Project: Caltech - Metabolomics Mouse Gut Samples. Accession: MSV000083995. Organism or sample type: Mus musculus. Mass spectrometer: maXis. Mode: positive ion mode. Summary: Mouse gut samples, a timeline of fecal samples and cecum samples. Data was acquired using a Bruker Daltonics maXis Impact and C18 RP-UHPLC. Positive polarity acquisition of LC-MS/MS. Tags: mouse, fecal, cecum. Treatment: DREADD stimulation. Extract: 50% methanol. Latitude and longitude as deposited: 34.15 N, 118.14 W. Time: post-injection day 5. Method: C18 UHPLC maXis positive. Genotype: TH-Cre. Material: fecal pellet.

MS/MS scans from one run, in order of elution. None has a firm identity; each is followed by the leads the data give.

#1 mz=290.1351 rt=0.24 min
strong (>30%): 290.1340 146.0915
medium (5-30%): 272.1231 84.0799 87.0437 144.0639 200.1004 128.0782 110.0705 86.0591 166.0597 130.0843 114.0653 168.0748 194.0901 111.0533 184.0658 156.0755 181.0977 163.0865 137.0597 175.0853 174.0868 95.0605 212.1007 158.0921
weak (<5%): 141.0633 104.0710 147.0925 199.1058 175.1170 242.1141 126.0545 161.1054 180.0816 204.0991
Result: Fragments: 272.1231 C11H18N3O5+, 146.0915 C5H12N3O2+, 84.0799 C5H10N+. Best ion formula, uncertain: C11H20N3O6+. (p = 0.63)

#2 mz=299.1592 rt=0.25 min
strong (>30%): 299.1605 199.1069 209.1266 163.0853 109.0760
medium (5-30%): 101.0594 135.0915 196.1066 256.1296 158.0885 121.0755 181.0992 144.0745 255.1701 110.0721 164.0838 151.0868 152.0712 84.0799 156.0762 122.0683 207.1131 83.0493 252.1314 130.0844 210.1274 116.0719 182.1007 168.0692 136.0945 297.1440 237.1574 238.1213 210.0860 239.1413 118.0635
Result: By mass alone: 135.0915 C8H11N2+, 121.0755 C7H9N2+, 109.0760 C6H9N2+, 101.0594 C5H9O2+, 84.0799 C5H10N+.

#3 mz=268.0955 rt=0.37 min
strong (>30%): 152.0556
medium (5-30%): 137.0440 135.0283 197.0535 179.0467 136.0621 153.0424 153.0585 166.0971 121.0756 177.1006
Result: Tentative formulas, best first: C10H15N5O2P+ 0.13. By mass alone: 121.0756 C7H9N2+.

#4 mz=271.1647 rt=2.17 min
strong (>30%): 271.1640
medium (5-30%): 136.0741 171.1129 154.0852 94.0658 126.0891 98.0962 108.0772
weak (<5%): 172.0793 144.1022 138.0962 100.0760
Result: Best ion formula, uncertain: C13H23N2O4+. A better scan would help confirm this.

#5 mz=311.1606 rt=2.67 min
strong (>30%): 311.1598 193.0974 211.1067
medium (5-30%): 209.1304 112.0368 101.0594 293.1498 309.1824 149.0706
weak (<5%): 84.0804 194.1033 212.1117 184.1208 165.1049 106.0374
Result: By mass alone: 101.0594 C5H9O2+, 84.0804 C5H10N+.

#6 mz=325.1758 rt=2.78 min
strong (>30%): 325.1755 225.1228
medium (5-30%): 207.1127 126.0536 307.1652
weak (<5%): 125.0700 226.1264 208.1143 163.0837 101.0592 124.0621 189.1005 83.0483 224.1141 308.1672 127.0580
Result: Likely formula C16H24N2O5 ([M+H]+, ion C16H25N2O5+). A better scan would help confirm this. (p = 0.73).
Structure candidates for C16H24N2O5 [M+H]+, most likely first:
  Z-DAP(BOC)-OL, CC(C)(C)OC(=O)NCC(CO)NC(=O)OCc1ccccc1, p=9%
  CC(C)(C)OC(=O)NC(CO)CNC(=O)OCc1ccccc1, p=6%
  other, p=85%

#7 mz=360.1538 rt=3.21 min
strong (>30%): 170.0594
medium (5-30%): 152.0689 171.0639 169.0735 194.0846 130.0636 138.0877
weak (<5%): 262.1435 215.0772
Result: Tentative formulas, best first: C14H28NNaO6P+ 0.10.

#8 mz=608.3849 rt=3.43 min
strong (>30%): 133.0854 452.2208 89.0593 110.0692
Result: Assigned ions: 133.0854 C6H13O3+, 89.0593 C4H9O2+. [M+NH4]+ of C26H54O14, probably HO-PEG13-OH, OCCOCCOCCOCCOCCOCCOCCOCCOCCOCCOCCOCCOCCO. Class: Organooxygen compounds. (p = 0.89).
Structure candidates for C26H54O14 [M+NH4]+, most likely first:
  HO-PEG13-OH, OCCOCCOCCOCCOCCOCCOCCOCCOCCOCCOCCOCCOCCO, p=89%
  other, p=11%

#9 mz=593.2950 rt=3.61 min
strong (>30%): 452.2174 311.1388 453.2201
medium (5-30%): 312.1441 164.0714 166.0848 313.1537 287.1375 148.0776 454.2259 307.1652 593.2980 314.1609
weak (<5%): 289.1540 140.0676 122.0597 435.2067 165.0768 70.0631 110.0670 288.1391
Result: Peaks explained: 313.1537 C18H21N2O3+, 166.0848 C9H12NO2+. Likely formula C32H40N4O7 ([M+H]+, ion C32H41N4O7+). Class: Tetrapyrroles and derivatives. (p = 0.86)

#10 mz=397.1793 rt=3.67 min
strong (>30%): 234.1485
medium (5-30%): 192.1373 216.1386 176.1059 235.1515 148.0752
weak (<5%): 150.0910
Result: Assigned ions: 234.1485 C14H20NO2+, 192.1373 C12H18NO+, 176.1059 C11H14NO+, 148.0752 C9H10NO+. Best ion formula, uncertain: C19H29N2O5S+. (p = 0.56)

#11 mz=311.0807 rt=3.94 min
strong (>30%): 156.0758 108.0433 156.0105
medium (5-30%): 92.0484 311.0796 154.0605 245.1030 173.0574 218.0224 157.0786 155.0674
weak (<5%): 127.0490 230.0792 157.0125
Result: [M+H]+ of C12H14N4O4S, probably Sulfadimethoxine, COc1cc(NS(=O)(=O)c2ccc(N)cc2)nc(OC)n1. Class: Benzene and substituted derivatives. (p = 0.79).
Structure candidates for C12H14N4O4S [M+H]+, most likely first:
  Sulfadimethoxine, COc1cc(NS(=O)(=O)c2ccc(N)cc2)nc(OC)n1, p=79%
  sulphamoprine, COc1cc(OC)nc(NS(=O)(=O)c2ccc(N)cc2)n1, p=9%
  Sulfadoxine, COc1ncnc(NS(=O)(=O)c2ccc(N)cc2)c1OC, p=5%
  other, p=7%

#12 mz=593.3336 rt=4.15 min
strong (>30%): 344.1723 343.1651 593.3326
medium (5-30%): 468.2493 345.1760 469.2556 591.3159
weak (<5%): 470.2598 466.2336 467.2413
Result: Fragment formulas: 469.2556 C28H37O6+, 468.2493 C31H34NO3+. Likely formula C33H44N4O6 ([M+H]+, ion C33H45N4O6+). Class: Tetrapyrroles and derivatives. (p = 0.73).
Structure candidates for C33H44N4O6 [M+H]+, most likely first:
  CCC1=C(C)C(Cc2[nH]c(C=C3N=C(CC4NC(=O)C(C)C4CC)C(C)=C3CCC(=O)O)c(CCC(=O)O)c2C)NC1=O (in silico), p=16%
  other, p=84%

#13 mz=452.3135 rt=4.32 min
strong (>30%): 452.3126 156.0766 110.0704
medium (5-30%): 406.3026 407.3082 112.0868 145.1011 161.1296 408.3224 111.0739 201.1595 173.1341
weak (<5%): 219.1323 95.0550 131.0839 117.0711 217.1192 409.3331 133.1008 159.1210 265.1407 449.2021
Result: Neutral losses: CO2 to 408.3224. By mass alone: 133.1008 C10H13+, 110.0704 C5H8N3+.

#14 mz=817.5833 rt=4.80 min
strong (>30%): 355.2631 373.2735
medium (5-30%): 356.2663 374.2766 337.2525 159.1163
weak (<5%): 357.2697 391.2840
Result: The ion is C48H81O10+. A better scan would help confirm this.

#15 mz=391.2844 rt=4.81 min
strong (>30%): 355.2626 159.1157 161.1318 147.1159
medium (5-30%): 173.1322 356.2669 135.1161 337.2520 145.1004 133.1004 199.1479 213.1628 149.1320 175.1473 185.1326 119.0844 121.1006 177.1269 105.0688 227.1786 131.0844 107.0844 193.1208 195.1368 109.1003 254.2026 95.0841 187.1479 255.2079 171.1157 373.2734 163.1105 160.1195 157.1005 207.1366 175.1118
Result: Assigned ions: 173.1322 C13H17+, 161.1318 C12H17+, 159.1157 C12H15+, 147.1159 C11H15+. Likely formula C24H38O4 ([M+H]+, ion C24H39O4+). Class: Steroids and steroid derivatives. (p = 0.81).
Structure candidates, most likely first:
  CC(CCC(=O)O)C1CCC2C3CC(=O)C4CC(O)CCC4(C)C3CCC12C as [M+H]+, p=16%
  3beta,7beta-Dihydroxychol-5-en-24-oic Acid, CC(CCC(=O)O)C1CCC2C3C(O)C=C4CC(O)CCC4(C)C3CCC12C as [M+H]+, p=6%
  Muricholic acid, CC(CCC(=O)O)C1CCC2C3C(O)C(O)C4CC(O)CCC4(C)C3CCC12C as [M+H-H2O]+, p=4%
  12alpha-hydroxy-3-oxo-5beta-cholan-24-oate, CC(CCC(=O)O)C1CCC2C3CCC4CC(=O)CCC4(C)C3CC(O)C12C as [M+H]+, p=4%
  other, p=70%
